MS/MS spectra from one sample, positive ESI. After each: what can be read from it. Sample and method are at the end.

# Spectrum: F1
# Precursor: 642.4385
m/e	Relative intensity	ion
105.070	1.000	C8H9+
106.073	0.047
111.045	0.060	C6H7O2+
119.049	0.045	C8H7O+
129.055	0.099	C6H9O3+
625.406	0.269	C38H57O7+ loss of NH3
626.411	0.117
END
Ion formula probably C38H60NO7+. Confidence 0.63. Retention 19.0 min.
Ranked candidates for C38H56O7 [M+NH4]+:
  16% CCCCCCCCCCCCCCCC(=O)OCC(O)C1OC(c2ccc(C)cc2)OC2COC(c3ccc(C)cc3)OC21 (in silico)
  84% none of these

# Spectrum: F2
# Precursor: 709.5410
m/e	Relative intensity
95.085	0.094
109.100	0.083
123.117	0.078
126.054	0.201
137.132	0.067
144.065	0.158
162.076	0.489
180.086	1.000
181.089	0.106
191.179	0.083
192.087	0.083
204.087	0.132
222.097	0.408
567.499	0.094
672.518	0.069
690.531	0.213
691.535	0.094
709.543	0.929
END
Tentatively Bacteriohopanetetrol carbapseudopentose ether, CC(CCC(O)C(O)C(O)COC1C(N)C(O)C(O)C1(O)CO)C1CCC2(C)C1CCC1(C)C2CCC2C3(C)CCCC(C)(C)C3CCC21C or a related isomer (C41H73NO8, [M+H]+). Class: Prenol lipids. The selected precursor is its M+1 isotope peak. Confidence 0.66. Retention 15.1 min.

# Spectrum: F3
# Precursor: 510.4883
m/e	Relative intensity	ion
226.253	1.000	C15H32N+
227.257	0.153
272.259	0.326	C16H34NO2+
273.262	0.040
510.487	0.078	C32H64NO3+ (precursor)
END
[M+H]+ of C32H63NO3; probably 2-(hexadecanoylamino)hexadecanoic acid, CCCCCCCCCCCCCCCC(=O)NC(CCCCCCCCCCCCCC)C(=O)O or a near isomer. Class: Carboxylic acids and derivatives. Confidence 0.79. Retention 21.4 min.
Ranked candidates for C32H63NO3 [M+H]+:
  79% 2-(hexadecanoylamino)hexadecanoic acid, CCCCCCCCCCCCCCCC(=O)NC(CCCCCCCCCCCCCC)C(=O)O
  21% none of these

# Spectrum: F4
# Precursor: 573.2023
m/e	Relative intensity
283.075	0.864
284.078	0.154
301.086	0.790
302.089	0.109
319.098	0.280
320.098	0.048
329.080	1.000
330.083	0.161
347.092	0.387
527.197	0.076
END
Candidate ion formulas, none certain: C35H29N2O6+ (score 0.12, explains 100%). Retention 4.4 min.

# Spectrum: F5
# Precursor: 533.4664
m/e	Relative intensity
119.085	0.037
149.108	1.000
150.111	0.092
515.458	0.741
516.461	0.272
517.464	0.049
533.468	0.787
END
Candidate ion formulas, none certain: C33H61N2O3+ (score 0.89, explains 93%); C31H66O4P+ (score 0.10, explains 83%). If right, neutral C33H60N2O3, [M+H]+. Assuming C33H61N2O3+: assigned ions: 515.458 C33H59N2O2+, 149.108 C9H13N2+. Mass differences fit H2O to 515.458. Retention 15.6 min.

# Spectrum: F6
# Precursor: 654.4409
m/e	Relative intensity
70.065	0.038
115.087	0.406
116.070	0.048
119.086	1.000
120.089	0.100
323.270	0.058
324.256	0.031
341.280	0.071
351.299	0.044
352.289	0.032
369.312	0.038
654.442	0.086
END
Fragments with one fitting formula: 119.086 C9H11+, 115.087 C5H11N2O+. Retention 19.5 min.

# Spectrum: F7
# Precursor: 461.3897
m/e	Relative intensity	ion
94.065	0.440	C6H8N+
95.061	0.065	C5H7N2+
96.081	0.517	C6H10N+
109.076	0.051	C6H9N2+
133.102	0.067	C10H13+
137.132	0.048	C10H17+
147.119	0.054
149.132	0.074	C11H17+
172.112	0.040
189.139	1.000	C12H17N2+
189.164	0.427	C14H21+
190.143	0.118
215.180	0.582	C16H23+
216.182	0.086
230.190	0.039
325.264	0.514	C22H33N2+
326.266	0.150
461.389	0.875	C32H49N2+ (precursor)
END
Ion formula probably C32H49N2+. Confidence 0.79. Retention 20.1 min.

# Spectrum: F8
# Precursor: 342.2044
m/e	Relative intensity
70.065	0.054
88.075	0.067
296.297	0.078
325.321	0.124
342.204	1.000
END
Ion formula probably C19H29NNaO3+. Retention 11.3 min.

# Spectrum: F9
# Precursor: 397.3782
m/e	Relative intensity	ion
86.096	0.396	C5H12N+
95.086	0.050	C7H11+
397.378	1.000	C24H49N2O2+ (precursor)
END
Likely formula C24H48N2O2 ([M+H]+, ion C24H49N2O2+). Confidence 0.87. Retention 12.2 min.

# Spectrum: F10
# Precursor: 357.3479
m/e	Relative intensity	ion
69.070	0.055	C5H9+
70.065	0.141	C4H8N+
83.085	0.054	C6H11+
86.096	0.641	C5H12N+
88.075	0.076	C4H10NO+
97.101	0.047	C7H13+
188.071	0.145
337.321	0.097
338.324	0.058
355.333	0.122
357.348	1.000	C21H45N2O2+ (precursor)
END
Likely formula C21H44N2O2 ([M+H]+, ion C21H45N2O2+). Confidence 0.84. Retention 11.2 min.
Ranked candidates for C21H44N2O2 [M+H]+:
  12% CCCCCCCCCCCCCC(O)CC(=O)NCCCCCN (in silico)
  4% NCCCCCNC(=O)CCCCCCCCCCCCCCCO (in silico)
  84% none of these

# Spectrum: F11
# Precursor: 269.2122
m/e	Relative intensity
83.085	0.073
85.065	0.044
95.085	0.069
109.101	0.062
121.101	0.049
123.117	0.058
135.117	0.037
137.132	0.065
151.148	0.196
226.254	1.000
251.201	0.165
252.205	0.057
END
Mass differences fit H2O to 251.201. Fragments with one fitting formula: 151.148 C11H19+, 137.132 C10H17+, 123.117 C9H15+, 109.101 C8H13+, 83.085 C6H11+. Retention 10.7 min.

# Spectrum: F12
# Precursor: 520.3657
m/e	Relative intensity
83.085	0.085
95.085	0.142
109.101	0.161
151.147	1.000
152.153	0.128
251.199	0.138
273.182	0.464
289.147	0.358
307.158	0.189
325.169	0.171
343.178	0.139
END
Candidate ion formulas, none certain: C27H54NO6S+ (score 0.57, explains 86%). If right, neutral C27H53NO6S, [M+H]+. Assuming C27H54NO6S+: main product ions: 325.169 C14H29O6S+, 307.158 C14H27O5S+, 289.147 C14H25O4S+, 273.182 C18H25O2+, 251.199 C16H27O2+, 151.147 C11H19+, 109.101 C8H13+, 95.085 C7H11+, 83.085 C6H11+. Retention 13.0 min.

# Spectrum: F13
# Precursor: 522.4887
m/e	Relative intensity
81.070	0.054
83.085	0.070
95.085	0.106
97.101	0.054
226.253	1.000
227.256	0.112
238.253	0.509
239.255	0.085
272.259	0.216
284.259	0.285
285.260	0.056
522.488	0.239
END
Candidate ion formulas, none certain: C33H64NO3+ (score 0.73, explains 81%). If right, neutral C33H63NO3, [M+H]+. Assuming C33H64NO3+: fragments: 284.259 C17H34NO2+, 272.259 C16H34NO2+, 238.253 C16H32N+, 226.253 C15H32N+, 97.101 C7H13+, 95.085 C7H11+, 83.085 C6H11+, 81.070 C6H9+. Retention 21.0 min.

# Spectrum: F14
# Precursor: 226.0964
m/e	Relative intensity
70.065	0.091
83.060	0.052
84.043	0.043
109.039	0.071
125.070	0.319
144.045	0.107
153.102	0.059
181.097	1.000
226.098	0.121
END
Ion formula probably C13H12N3O+. This scan alone may not settle the call. Some main peaks are unassigned, so the spectrum may be mixed. Retention 3.0 min.

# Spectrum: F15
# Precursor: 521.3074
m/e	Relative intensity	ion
109.100	0.030	C8H13+
151.148	0.131	C11H19+
152.150	0.038
273.182	0.260
289.148	0.037
307.159	0.041
325.167	0.040
463.304	0.081
521.308	1.000	C27H46NaO8+ (precursor)
END
Ion formula probably C27H46NaO8+. This scan alone may not settle the call. Confidence 0.76. Retention 13.0 min.
Ranked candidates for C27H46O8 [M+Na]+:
  17% CCCCCCCCCc1ccc(OCCOCCOCCOCCOCCOCC(=O)O)cc1
  3% CCC(C)CCC(CC)c1ccc(OCCOCCOCCOCCOCCOCC(=O)O)cc1
  80% none of these

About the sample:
Organism or sample type: Burkholderia
Instrument: impact
Extract: ethyl acetate
Time: 48 h
Strain: Burkholderia multivorans ATCC 17616
Medium: LB
Project: Burkholderia trimethoprim LB
